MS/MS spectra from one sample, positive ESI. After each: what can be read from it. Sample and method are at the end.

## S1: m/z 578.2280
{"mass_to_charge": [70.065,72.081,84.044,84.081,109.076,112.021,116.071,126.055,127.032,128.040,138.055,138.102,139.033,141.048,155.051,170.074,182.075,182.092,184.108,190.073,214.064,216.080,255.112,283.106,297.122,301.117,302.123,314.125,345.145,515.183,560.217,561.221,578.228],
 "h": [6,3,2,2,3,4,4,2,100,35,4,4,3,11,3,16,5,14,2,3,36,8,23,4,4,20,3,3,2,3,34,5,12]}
Losses from the precursor: H2O to 560.217. By mass alone: 70.065 C4H8N+. Observed at 1.4 min.

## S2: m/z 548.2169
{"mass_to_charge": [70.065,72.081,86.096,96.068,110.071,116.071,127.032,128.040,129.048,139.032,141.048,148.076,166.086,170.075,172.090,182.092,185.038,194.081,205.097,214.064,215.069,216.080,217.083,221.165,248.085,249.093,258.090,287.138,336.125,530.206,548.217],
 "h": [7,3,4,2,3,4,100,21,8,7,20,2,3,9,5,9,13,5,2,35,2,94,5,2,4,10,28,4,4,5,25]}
By mass alone: 70.065 C4H8N+. Observed at 1.5 min.

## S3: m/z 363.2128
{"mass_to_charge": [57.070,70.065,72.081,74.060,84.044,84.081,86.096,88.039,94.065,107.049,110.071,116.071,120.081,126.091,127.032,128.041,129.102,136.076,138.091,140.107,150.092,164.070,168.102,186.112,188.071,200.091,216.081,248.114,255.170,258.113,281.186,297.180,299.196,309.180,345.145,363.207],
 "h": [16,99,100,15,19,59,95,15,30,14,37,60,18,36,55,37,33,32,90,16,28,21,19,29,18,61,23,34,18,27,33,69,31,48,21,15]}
Ranked ion formulas (unconfirmed): C16H31N2O7+ 0.10. By mass alone: 150.092 C9H12NO+, 138.091 C8H12NO+, 136.076 C8H10NO+, 129.102 C6H13N2O+, 126.091 C7H12NO+, 120.081 C8H10N+, 116.071 C5H10NO2+, 110.071 C5H8N3+, 107.049 C7H7O+, 94.065 C6H8N+, 88.039 C3H6NO2+, 86.096 C5H12N+, 84.081 C5H10N+, 84.044 C4H6NO+, 74.060 C3H8NO+, 72.081 C4H10N+, 70.065 C4H8N+, 57.070 C4H9+. Possible markers: 136.076 (tyrosine immonium), 120.081 (phenylalanine immonium), 110.071 (histidine immonium). Observed at 1.5 min.

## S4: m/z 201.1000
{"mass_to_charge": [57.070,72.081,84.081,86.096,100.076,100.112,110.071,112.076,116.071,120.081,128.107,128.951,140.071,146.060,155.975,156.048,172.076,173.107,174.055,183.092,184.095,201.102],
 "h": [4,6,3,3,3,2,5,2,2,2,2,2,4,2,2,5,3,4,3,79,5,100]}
By mass alone: 110.071 C5H8N3+, 72.081 C4H10N+. Observed at 1.5 min.

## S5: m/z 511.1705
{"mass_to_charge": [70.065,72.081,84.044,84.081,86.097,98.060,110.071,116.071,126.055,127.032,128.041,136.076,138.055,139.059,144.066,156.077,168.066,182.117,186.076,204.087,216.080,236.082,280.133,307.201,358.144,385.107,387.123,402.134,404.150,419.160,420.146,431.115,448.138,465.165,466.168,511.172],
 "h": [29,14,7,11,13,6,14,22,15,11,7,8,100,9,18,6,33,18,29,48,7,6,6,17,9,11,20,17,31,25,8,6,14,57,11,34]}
Ranked ion formulas (unconfirmed): C26H27N2O9+ 0.75; C18H31N4O11S+ 0.20. Under C26H27N2O9+: assigned ions: 465.165 C25H25N2O7+, 448.138 C25H22NO7+, 420.146 C24H22NO6+, 419.160 C24H23N2O5+, 404.150 C24H22NO5+, 402.134 C24H20NO5+, 387.123 C24H19O5+, 385.107 C24H17O5+, 358.144 C23H20NO3+, 280.133 C18H18NO2+, 216.080 C16H10N+, 204.087 C8H14NO5+, 186.076 C8H12NO4+, 182.117 C10H16NO2+, 168.066 C8H10NO3+, 144.066 C6H10NO3+, 138.055 C7H8NO2+, 136.076 C8H10NO+, 126.055 C6H8NO2+, 116.071 C5H10NO2+, 98.060 C5H8NO+, 86.097 C5H12N+, 84.081 C5H10N+, 84.044 C4H6NO+, 72.081 C4H10N+, 70.065 C4H8N+. Losses from the precursor: CH2O2 to 465.165. Observed at 1.5 min.

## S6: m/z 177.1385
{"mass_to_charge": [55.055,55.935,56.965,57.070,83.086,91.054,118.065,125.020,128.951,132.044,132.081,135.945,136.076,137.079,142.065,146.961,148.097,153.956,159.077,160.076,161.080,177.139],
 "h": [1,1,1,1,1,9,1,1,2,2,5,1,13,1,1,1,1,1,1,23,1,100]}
Ion formula C11H17N2+; adduct and structure open. Another ion of the same compound would help confirm this. Observed at 1.6 min.

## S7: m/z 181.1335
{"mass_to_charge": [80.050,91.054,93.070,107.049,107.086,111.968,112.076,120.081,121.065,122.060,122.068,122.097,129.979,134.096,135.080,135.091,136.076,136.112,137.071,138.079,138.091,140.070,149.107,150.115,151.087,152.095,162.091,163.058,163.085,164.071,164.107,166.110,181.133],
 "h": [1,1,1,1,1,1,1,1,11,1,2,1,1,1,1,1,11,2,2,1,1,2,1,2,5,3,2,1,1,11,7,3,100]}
C10H17N2O+; most likely C10H16N2O as [M+H]+. No structure assigned. (p = 0.82). Observed at 1.6 min.
Peak assignments: 80.050 = C5H6N+ (loss of C5H11NO); 91.054 = C7H7+ (loss of C3H10N2O); 93.070 = C7H9+ (loss of C3H8N2O); 107.049 = C7H7O+ (loss of C3H10N2); 107.086 = C8H11+ (loss of C2H6N2O); 112.076 = C6H10NO+ (loss of C4H7N); 120.081 = C8H10N+ (loss of C2H7NO); 121.065 = C8H9O+ (loss of C2H8N2); 122.060 = C7H8NO+ (loss of C3H9N); 122.097 = C8H12N+ (loss of C2H5NO); 134.096 = C9H12N+ (loss of CH5NO); 135.080 = C9H11O+ (loss of CH6N2); 135.091 = C8H11N2+ (loss of C2H6O); 136.076 = C8H10NO+ (loss of C2H7N); 136.112 = C9H14N+ (loss of CH3NO); 137.071 = C7H9N2O+ (loss of C3H8); 138.091 = C8H12NO+ (loss of C2H5N); 149.107 = C9H13N2+ (loss of CH4O); 150.115 = C9H14N2+•; 151.087 = C8H11N2O+ (loss of C2H6); 152.095 = C8H12N2O+•; 164.107 = C10H14NO+ (loss of NH3); 166.110 = C9H14N2O+•; 181.133 = precursor

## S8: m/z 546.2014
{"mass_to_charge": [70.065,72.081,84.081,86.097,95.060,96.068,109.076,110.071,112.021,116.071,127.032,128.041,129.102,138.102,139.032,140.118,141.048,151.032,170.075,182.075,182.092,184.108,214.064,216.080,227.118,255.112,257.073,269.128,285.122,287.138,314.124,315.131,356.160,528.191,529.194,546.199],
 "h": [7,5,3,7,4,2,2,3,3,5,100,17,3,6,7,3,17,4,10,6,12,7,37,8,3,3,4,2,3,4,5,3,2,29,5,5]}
Ranked ion formulas (unconfirmed): C25H32N5O7S+ 0.23. Losses from the precursor: H2O to 528.191. By mass alone: 138.102 C7H12N3+, 116.071 C5H10NO2+, 86.097 C5H12N+, 72.081 C4H10N+, 70.065 C4H8N+. Observed at 1.6 min.

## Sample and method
Source given for the study: environmental samples
Acquired on: Q Exactive
Preparation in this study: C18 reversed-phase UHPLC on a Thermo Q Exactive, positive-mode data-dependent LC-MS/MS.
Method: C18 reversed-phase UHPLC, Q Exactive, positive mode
Data set: EMP 500 Metabolomics
